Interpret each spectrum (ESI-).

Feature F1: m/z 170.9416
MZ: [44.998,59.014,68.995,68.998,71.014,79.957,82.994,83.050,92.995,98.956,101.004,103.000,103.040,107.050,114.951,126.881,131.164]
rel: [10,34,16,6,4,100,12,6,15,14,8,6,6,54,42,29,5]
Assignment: Likely inorganic or metal-containing ion. A better scan would help confirm this. Estimated probability 0.78. The spectrum may be mixed. Elutes at 592 s. Collision energy 35.

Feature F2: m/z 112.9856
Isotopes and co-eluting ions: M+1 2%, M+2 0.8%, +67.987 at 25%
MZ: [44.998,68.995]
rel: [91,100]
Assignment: [M-H]- of C2HF3O2, probably Trifluoroacetic acid, O=C(O)C(F)(F)F. Likely class: Carboxylic acids and derivatives. Estimated probability 0.81. Elutes at 593 s. Collision energy 20.
Structure candidates for C2HF3O2 [M-H]-, most likely first: Trifluoroacetic acid, O=C(O)C(F)(F)F: 0.81; something else: 0.19
Peaks: 68.995 = CF3- (loss of CO2)

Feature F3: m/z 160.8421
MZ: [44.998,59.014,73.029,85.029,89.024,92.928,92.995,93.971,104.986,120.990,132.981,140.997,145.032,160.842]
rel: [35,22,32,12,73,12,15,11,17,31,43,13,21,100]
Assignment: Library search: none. Formula: undetermined. Elutes at 594 s. Collision energy 20.

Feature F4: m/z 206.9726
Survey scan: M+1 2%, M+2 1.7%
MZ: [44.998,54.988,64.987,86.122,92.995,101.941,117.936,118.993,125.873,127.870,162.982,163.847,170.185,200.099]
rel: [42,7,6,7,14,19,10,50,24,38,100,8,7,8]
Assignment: Likely inorganic or metal-containing ion. Estimated probability 0.80. Elutes at 595 s. Collision energy 20.

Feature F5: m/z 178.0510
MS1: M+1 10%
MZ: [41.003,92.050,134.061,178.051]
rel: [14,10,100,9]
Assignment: [M-H]- of C9H9NO3; best candidate, uncertain: 4-Acetamidobenzoic acid, CC(=O)Nc1ccc(C(=O)O)cc1. Estimated probability 0.65. Elutes at 601 s. Collision energy 20.
Structure candidates for C9H9NO3 [M-H]-, most likely first: 4-Acetamidobenzoic acid, CC(=O)Nc1ccc(C(=O)O)cc1: 0.65; N-Acetylanthranilic acid, CC(=O)Nc1ccccc1C(=O)O: 0.06; something else: 0.29
Peaks: 41.003 = C2HO-; 92.050 = C6H6N- (loss of C3H2O3); 134.061 = C8H8NO- (loss of CO2); 178.051 = C9H8NO3- precursor

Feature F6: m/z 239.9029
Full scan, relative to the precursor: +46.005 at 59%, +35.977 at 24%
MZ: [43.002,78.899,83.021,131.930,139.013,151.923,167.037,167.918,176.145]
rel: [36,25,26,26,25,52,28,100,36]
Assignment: Probably not a sample metabolite as such: iron adduct ion, FeC3H4O7S-. A better scan would help confirm this. Estimated probability 0.70. Elutes at 603 s. Collision energy 35.

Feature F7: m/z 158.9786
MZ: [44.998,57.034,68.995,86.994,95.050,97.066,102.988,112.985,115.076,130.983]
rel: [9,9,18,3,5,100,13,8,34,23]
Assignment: Probably not a sample metabolite as such: magnesium adduct ion, MgC4H2NO3Na-. Estimated probability 0.52. The spectrum may be mixed. Elutes at 607 s. Collision energy 20.

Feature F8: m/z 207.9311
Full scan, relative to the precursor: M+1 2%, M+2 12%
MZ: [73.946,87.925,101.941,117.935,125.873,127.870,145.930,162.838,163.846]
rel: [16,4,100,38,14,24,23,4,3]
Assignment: Likely inorganic or metal-containing ion. Estimated probability 0.80. Elutes at 609 s. Collision energy 20.

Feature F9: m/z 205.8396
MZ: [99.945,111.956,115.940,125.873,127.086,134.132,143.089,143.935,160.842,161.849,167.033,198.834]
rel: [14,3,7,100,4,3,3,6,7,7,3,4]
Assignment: Likely inorganic or metal-containing ion. Estimated probability 0.80. Elutes at 609 s. Collision energy 20.

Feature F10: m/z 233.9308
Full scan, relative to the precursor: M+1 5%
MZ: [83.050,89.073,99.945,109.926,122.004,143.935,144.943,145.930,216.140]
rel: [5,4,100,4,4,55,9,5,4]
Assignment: Likely inorganic or metal-containing ion. Estimated probability 0.80. Elutes at 611 s. Collision energy 20.

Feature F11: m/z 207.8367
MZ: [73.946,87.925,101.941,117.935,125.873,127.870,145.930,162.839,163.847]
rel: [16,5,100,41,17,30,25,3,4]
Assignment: Likely inorganic or metal-containing ion. Estimated probability 0.80. The spectrum may be mixed. Elutes at 613 s. Collision energy 20.

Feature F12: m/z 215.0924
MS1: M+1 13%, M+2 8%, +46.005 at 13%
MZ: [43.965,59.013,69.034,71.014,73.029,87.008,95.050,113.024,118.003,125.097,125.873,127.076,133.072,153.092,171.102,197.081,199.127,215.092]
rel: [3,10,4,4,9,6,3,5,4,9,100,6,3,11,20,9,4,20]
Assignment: Ion formula probably C10H15O5-. This spectrum alone may not be enough to confirm it. Some main peaks are unassigned, so the spectrum may be mixed. Elutes at 617 s. Collision energy 20.

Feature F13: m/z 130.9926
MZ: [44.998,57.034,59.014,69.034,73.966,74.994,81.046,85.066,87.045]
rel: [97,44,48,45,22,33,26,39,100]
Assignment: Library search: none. Formula: undetermined. The spectrum may be mixed. Elutes at 624 s. Collision energy 35.

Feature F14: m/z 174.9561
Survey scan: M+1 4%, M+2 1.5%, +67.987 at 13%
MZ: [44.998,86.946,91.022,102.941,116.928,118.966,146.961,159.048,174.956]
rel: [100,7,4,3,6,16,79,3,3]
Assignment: Likely inorganic or metal-containing ion. Estimated probability 0.80. Elutes at 631 s. Collision energy 20.

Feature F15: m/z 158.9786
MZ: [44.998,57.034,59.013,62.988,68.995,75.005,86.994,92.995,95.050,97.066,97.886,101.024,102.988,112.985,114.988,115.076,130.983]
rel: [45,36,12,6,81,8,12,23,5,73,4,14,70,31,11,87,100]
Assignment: Probably not a sample metabolite as such: magnesium adduct ion, MgC4H2NO3Na-. Estimated probability 0.52. The spectrum may be mixed. Elutes at 634 s. Collision energy 20.

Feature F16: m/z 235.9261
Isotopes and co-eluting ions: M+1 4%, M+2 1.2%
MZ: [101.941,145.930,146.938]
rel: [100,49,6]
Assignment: Likely inorganic or metal-containing ion. Estimated probability 0.80. Elutes at 634 s. Collision energy 20.

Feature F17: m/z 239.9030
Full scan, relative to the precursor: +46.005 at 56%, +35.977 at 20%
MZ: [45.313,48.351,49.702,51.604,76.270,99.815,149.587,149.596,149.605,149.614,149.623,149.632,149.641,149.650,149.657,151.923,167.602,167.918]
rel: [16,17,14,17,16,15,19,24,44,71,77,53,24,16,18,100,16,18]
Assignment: Probably not a sample metabolite as such: iron adduct ion, FeC3H4O7S-. A better scan would help confirm this. Estimated probability 0.78. Elutes at 636 s. Collision energy 20.

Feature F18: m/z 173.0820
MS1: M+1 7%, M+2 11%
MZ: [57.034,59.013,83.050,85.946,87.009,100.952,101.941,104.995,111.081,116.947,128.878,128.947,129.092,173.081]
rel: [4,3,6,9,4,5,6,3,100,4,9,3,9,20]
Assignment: Likely formula C8H14O4 ([M-H]-, ion C8H13O4-). A better scan would help confirm this. Estimated probability 0.92. Elutes at 637 s. Collision energy 20.
Peaks: 57.034 = C3H5O-; 83.050 = C5H7O- (loss of C3H6O3); 111.081 = C7H11O- (loss of CH2O3); 129.092 = C7H13O2- (loss of CO2); 173.081 = C8H13O4- precursor

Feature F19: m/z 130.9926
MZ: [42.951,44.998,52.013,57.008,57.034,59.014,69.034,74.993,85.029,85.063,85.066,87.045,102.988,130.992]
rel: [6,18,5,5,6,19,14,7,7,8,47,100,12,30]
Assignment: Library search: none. Formula: undetermined. The spectrum may be mixed. Elutes at 638 s. Collision energy 20.

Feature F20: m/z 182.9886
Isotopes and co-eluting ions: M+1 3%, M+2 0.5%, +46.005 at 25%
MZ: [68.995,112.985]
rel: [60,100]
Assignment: Composition C3HF6O2-; not identified further. Estimated probability 0.92. Elutes at 640 s. Collision energy 20.
Peaks: 68.995 = CF3-; 112.985 = C2F3O2- (loss of CHF3)

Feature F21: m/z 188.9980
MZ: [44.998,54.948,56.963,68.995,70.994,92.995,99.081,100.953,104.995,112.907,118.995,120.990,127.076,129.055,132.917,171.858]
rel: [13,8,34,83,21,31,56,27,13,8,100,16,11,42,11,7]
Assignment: Ion formula probably C5H2F5O2-. Estimated probability 0.51. The spectrum may be mixed. Elutes at 643 s. Collision energy 35.
Peaks: 44.998 = CHO2-; 68.995 = CF3-; 70.994 = C3FO-; 92.995 = C3F3- (loss of C2H2F2O2); 104.995 = C4F3- (loss of CH2F2O2); 118.995 = C4HF2O2- (loss of CHF3); 120.990 = C4F3O- (loss of CH2F2O)

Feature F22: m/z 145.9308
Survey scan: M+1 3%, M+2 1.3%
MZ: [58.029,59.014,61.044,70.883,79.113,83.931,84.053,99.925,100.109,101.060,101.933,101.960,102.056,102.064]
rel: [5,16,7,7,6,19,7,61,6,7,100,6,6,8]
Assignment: Likely inorganic or metal-containing ion. Estimated probability 0.80. Elutes at 648 s. Collision energy 20.

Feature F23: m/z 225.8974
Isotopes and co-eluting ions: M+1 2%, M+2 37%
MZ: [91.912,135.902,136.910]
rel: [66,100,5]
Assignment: Likely inorganic or metal-containing ion. Estimated probability 0.80. Elutes at 652 s. Collision energy 20.

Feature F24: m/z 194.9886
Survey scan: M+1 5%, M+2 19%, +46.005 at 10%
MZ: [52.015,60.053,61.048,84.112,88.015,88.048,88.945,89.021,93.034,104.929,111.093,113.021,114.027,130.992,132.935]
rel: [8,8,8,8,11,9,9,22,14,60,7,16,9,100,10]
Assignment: Likely formula C4H2F6O2 ([M-H]-, ion C4HF6O2-). Some main peaks are unassigned, so the spectrum may be mixed. Elutes at 652 s. Collision energy 35.

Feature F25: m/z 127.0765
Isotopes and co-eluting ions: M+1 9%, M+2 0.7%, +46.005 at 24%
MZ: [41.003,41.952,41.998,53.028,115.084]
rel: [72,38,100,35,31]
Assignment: Composition C7H11O2-; not identified further. Some main peaks are unassigned, so the spectrum may be mixed. Elutes at 655 s. Collision energy 35.

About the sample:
Organism or sample type: Homo sapiens
MS platform: Thermo Orbitrap Fusion Lumos Tribrid
Preparation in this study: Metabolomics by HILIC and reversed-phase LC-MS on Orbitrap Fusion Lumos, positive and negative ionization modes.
Method: reversed-phase negative mode
Health: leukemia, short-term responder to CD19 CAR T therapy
Material: CAR-T cells
Treatment: untreated control
Sample metadata: outcome: Short term responders
Dataset: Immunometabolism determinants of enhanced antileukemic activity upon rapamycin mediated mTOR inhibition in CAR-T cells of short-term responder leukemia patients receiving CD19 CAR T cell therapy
